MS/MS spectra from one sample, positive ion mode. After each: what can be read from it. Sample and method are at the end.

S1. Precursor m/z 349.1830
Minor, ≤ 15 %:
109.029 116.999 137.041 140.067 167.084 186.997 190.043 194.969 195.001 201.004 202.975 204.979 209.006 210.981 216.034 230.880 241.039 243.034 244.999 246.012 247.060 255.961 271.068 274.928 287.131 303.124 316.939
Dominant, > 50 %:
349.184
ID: Best ion formula, uncertain: C18H23F2N4O+. This scan alone may not settle the call. RT = 2.4 min

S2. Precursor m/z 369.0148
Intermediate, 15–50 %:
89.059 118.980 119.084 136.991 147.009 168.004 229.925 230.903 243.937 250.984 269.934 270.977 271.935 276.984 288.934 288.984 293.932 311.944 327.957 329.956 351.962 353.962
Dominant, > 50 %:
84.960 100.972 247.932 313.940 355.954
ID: Likely inorganic or metal-containing ion. (p = 0.65). RT = 2.5 min

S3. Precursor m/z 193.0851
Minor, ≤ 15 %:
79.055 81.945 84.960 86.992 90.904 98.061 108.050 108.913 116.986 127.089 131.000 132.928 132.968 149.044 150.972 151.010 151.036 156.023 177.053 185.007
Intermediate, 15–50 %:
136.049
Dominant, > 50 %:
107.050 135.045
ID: Ion formula C11H13O3+; adduct and structure open. This scan alone may not settle the call. (p = 0.98). RT = 2.6 min.
Chance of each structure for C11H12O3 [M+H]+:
- Piperonyl acetone, CC(=O)CCc1ccc2c(c1)OCO2 (0.25)
- 2,2-dimethyl-4H-1,3-benzodioxine-6-carbaldehyde, CC1(C)OCc2cc(C=O)ccc2O1 (0.03)
- 2,2-dimethyl-5-phenyl-1,3-dioxolan-4-one, CC1(C)OC(=O)C(c2ccccc2)O1 (0.03)
- not listed (0.69)
Peaks:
- 135.045 C8H7O2+ (C3H6O lost)
- 107.050 C7H7O+ (C4H6O2 lost)
- 79.055 C6H7+ (C5H6O3 lost)

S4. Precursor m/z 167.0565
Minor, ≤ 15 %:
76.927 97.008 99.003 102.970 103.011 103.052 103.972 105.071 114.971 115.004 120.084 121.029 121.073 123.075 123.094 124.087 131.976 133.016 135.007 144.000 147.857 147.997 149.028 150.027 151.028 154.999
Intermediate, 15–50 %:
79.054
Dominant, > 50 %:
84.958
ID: Best ion formula, uncertain: C6H15OS2+. Another ion of the same compound would help confirm this. Much of the strong signal is not assigned to this ion. RT = 2.9 min

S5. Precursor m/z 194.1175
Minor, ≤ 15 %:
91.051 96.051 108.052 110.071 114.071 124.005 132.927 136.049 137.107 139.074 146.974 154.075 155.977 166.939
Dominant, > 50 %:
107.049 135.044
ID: Ion formula C11H16NO2+; adduct and structure open. This scan alone may not settle the call. (p = 0.97). RT = 3.0 min.
Peaks:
- 135.044 C8H7O2+ (C3H9N lost)
- 107.049 C7H7O+ (C4H9NO lost)

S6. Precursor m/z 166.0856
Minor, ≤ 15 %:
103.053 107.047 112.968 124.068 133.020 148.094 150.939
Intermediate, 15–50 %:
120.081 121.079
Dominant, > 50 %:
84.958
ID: Best ion formula, uncertain: C9H12NO2+. This scan alone may not settle the call. Much of the strong signal is not assigned to this ion. RT = 3.4 min

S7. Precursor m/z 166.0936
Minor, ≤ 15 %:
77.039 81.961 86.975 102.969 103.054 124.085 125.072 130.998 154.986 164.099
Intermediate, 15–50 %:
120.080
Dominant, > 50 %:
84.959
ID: No confident formula. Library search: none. RT = 3.4 min

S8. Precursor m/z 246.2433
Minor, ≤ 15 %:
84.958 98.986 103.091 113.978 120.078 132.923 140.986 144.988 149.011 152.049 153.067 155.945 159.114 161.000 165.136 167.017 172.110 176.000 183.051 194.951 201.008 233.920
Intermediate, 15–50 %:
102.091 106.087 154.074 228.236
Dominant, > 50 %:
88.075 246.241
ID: Fragments with one fitting formula: 106.087 C4H12NO2+, 88.075 C4H10NO+. No confident formula. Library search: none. RT = 3.6 min

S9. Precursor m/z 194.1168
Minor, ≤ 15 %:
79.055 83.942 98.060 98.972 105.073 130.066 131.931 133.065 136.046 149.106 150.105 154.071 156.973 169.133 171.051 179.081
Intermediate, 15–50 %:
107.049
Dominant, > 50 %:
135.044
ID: Ion formula C11H16NO2+; adduct and structure open. This scan alone may not settle the call. (p = 0.97). RT = 3.7 min.
Peaks:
- 135.044 C8H7O2+ (C3H9N lost)
- 133.065 C9H9O+ (C2H7NO lost)
- 130.066 C9H8N+ (C2H8O2 lost)
- 107.049 C7H7O+ (C4H9NO lost)
- 98.060 C5H8NO+ (C6H8O lost)
- 79.055 C6H7+ (C5H9NO2 lost)

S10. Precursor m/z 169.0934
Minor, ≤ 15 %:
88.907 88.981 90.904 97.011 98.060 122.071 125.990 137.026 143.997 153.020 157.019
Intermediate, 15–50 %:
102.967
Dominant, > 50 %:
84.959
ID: Fragments with one fitting formula: 122.071 C6H8N3+. No confident formula. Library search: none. RT = 3.7 min

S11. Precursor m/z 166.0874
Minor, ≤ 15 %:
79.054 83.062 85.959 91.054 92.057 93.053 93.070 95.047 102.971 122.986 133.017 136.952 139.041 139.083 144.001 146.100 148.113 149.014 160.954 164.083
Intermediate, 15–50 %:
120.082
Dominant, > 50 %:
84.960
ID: Best ion formula, uncertain: C9H12NO2+. This scan alone may not settle the call. Much of the strong signal is not assigned to this ion. RT = 4.3 min

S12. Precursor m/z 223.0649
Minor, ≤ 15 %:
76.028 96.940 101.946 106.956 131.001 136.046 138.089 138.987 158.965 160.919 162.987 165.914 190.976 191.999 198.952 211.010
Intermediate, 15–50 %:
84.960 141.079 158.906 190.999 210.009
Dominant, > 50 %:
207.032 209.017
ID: Best ion formula, uncertain: C9H19S3+. This scan alone may not settle the call. Much of the strong signal is not assigned to this ion. RT = 4.5 min

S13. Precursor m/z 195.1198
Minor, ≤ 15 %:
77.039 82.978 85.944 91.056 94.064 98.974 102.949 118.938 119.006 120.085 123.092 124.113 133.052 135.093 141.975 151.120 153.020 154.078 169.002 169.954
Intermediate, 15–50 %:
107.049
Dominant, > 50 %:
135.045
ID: Fragments with one fitting formula: 77.039 C6H5+. No confident formula. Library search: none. RT = 4.7 min

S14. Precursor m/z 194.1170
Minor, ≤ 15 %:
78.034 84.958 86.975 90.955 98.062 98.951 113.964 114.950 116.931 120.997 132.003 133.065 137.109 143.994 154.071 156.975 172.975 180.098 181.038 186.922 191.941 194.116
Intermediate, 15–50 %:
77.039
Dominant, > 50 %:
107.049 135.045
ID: Ion formula C11H16NO2+; adduct and structure open. This scan alone may not settle the call. (p = 0.98). RT = 4.8 min.
Chance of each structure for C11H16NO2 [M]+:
- (4-carboxyphenyl)methyl-trimethylazanium, C[N+](C)(C)Cc1ccc(C(=O)O)cc1 (0.24)
- not listed (0.76)
Peaks:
- 194.116 C11H16NO2+ (precursor)
- 135.045 C8H7O2+ (C3H9N lost)
- 133.065 C9H9O+ (C2H7NO lost)
- 107.049 C7H7O+ (C4H9NO lost)
- 78.034 C5H4N+ (C6H12O2 lost)
- 77.039 C6H5+ (C5H11NO2 lost)

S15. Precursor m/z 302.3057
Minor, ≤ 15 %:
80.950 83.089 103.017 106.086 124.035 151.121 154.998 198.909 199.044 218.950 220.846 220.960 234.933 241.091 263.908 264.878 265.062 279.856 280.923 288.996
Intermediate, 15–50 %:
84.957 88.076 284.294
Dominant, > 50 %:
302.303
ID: Ion formula C18H40NO2+; adduct and structure open. RT = 5.1 min

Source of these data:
Mass spectrometer: maXis
Sample metadata: run type: blank; method: polar C18 reverse phase, positive ESI, maXis Q-ToF
Study: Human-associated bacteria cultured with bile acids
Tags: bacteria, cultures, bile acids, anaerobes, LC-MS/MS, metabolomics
